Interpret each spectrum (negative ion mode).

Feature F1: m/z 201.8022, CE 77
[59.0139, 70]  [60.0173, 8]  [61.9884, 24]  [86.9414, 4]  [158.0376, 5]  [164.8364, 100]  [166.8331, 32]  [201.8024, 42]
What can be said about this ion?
Likely inorganic or metal-containing ion. A better scan would help confirm this. Observed at 7.7 min.

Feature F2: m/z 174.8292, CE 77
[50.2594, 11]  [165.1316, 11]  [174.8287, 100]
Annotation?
Likely inorganic or metal-containing ion. A better scan would help confirm this. Observed at 7.6 min.

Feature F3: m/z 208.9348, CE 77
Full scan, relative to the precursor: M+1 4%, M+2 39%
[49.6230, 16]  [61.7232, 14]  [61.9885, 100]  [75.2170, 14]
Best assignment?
Ion formula probably C5H3Cl2N2OS-. A better scan would help confirm this. Some main peaks are unassigned, so the spectrum may be mixed. Observed at 7.7 min.

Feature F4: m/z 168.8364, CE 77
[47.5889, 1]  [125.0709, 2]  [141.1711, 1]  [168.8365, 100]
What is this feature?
Likely inorganic or metal-containing ion. A better scan would help confirm this. Observed at 7.6 min.

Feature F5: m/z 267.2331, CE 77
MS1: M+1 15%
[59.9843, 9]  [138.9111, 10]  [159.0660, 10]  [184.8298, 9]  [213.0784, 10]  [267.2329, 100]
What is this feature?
Ion formula probably C17H31O2-. Observed at 7.6 min.

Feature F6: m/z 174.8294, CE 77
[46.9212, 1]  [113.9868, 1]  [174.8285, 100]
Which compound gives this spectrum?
Likely inorganic or metal-containing ion. A better scan would help confirm this. Observed at 7.7 min.

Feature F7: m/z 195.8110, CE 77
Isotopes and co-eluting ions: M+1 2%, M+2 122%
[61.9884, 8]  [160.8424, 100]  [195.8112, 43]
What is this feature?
Likely inorganic or metal-containing ion. A better scan would help confirm this. Observed at 7.6 min.

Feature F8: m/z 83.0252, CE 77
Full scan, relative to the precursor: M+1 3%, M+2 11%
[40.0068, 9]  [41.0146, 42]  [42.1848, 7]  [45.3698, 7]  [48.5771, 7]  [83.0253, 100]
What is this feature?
Ion C3H3N2O-, likely [M-H]- of C3H4N2O; structure open. Observed at 7.6 min.
Candidates for C3H4N2O [M-H]-, with the chance of each: 0.45 N-cyanoacetamide, CC(=O)NC#N; 0.55 other

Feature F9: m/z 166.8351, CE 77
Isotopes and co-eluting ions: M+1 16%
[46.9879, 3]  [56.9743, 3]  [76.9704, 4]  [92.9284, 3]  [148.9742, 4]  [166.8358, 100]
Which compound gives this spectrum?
Likely inorganic or metal-containing ion. Observed at 7.7 min.

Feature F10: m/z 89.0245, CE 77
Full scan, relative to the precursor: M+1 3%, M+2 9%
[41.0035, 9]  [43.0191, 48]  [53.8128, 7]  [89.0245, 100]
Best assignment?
The ion is C3H5O3-. Observed at 7.6 min.
Peak formulas, by exact mass: 41.0035: C2HO- (CH4O2 lost); 43.0191: C2H3O- (CH2O2 lost); 89.0245: C3H5O3- (precursor)

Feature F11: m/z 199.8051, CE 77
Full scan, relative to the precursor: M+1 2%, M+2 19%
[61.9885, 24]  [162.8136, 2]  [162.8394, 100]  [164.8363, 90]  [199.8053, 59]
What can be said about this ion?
Likely inorganic or metal-containing ion. A better scan would help confirm this. Observed at 7.6 min.

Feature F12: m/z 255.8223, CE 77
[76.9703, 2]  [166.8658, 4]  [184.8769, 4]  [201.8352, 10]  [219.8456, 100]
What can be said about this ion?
Likely inorganic or metal-containing ion. Observed at 7.7 min.

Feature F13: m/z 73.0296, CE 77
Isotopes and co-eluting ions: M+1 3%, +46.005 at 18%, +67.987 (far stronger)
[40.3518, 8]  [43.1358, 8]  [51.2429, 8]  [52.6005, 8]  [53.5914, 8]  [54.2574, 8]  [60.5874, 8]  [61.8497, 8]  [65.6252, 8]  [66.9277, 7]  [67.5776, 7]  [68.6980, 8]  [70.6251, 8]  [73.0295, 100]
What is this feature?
The ion is C3H5O2-. Observed at 7.6 min.

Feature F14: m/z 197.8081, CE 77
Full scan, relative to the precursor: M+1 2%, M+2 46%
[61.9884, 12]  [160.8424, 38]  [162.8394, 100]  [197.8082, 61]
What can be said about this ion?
Likely inorganic or metal-containing ion. A better scan would help confirm this. Observed at 7.6 min.

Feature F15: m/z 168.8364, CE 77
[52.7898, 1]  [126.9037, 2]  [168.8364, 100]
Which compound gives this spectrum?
Likely inorganic or metal-containing ion. A better scan would help confirm this. Observed at 7.7 min.

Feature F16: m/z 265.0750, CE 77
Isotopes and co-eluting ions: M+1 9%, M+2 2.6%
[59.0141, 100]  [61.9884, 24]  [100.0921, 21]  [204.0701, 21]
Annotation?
Ion formula probably C10H17O6S-. Observed at 7.6 min.
Peak formulas, by exact mass: 59.0141: C2H3O2-

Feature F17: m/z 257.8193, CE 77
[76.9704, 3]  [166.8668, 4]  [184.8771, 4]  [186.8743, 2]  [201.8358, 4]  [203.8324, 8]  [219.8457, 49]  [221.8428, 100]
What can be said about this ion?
Likely inorganic or metal-containing ion. Observed at 7.7 min.

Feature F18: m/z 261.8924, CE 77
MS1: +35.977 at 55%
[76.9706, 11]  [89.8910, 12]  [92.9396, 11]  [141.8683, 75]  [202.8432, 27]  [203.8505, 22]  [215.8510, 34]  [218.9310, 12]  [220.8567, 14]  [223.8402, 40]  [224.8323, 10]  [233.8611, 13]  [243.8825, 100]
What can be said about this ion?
Likely inorganic or metal-containing ion. Observed at 7.6 min.

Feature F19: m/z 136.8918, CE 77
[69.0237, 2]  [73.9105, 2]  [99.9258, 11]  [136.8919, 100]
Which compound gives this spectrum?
Likely inorganic or metal-containing ion. The spectrum may be mixed. Observed at 7.7 min.

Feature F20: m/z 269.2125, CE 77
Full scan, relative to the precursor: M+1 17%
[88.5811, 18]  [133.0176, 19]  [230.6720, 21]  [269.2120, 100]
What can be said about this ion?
The ion is C16H29O3-. May be an in-source fragment. Observed at 7.6 min.

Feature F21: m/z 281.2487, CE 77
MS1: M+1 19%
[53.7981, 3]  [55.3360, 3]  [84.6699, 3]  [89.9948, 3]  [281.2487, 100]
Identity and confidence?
The ion is C18H33O2-. A better scan would help confirm this. Observed at 7.6 min.

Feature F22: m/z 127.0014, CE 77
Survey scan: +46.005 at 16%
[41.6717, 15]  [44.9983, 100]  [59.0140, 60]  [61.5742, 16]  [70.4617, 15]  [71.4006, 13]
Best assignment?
Likely salt cluster ion: C3H4O4Na-. Observed at 7.6 min.

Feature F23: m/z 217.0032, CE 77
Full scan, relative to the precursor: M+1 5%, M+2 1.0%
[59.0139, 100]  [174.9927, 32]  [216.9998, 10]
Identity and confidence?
Tentative formulas, best first: C4H11O6P2- (score 0.75, explains 84%). If right, neutral C4H12O6P2, [M-H]-. Assuming C4H11O6P2-: fragments: 174.9927 C2H9O5P2-, 59.0139 C2H3O2-. Neutral losses: C2H2O to 174.9927. Observed at 7.6 min.

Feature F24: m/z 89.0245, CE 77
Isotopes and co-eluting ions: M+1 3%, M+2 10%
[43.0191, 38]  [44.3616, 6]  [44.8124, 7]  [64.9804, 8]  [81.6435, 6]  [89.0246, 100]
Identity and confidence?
The ion is C3H5O3-. A better scan would help confirm this. Observed at 7.6 min.
Peak formulas, by exact mass: 43.0191: C2H3O- (CH2O2 lost); 89.0246: C3H5O3- (precursor)

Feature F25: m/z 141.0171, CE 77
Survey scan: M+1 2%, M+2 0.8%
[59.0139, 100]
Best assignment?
Ion formula probably C4H6NaO4-. Another ion of the same compound would help confirm this. Observed at 7.7 min.
Peak formulas, by exact mass: 59.0139: C2H3O2- (C2H3NaO2 lost)

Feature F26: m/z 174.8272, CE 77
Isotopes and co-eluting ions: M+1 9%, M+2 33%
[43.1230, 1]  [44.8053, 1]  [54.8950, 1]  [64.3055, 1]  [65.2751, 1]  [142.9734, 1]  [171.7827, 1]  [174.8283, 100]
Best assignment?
Likely inorganic or metal-containing ion. A better scan would help confirm this. Observed at 7.7 min.

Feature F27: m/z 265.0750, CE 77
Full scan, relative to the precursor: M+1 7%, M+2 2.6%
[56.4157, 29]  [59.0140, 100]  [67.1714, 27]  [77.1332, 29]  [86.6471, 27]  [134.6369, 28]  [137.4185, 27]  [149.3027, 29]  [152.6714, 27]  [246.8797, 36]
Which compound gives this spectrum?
Ion formula probably C10H17O6S-. A better scan would help confirm this. Some main peaks are unassigned, so the spectrum may be mixed. Observed at 7.6 min.

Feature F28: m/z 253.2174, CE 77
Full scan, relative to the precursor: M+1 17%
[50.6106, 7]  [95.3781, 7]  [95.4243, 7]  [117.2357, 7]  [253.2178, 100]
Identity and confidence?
The ion is C16H29O2-. A better scan would help confirm this. Observed at 7.6 min.

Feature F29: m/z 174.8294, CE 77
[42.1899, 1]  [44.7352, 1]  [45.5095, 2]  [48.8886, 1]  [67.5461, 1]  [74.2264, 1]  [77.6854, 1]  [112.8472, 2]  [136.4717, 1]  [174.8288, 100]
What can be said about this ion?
Likely inorganic or metal-containing ion. A better scan would help confirm this. Observed at 7.6 min.

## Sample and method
Sample origin: Escherichia coli
Instrument: Thermo Orbitrap Exploris 240
Run details: dose: 4x MIC; time: 2 h; strain: clinical isolate; material: bacterial cell pellet; sample source: E coli bacteria medium supernatant; timepoint: 2h
Project: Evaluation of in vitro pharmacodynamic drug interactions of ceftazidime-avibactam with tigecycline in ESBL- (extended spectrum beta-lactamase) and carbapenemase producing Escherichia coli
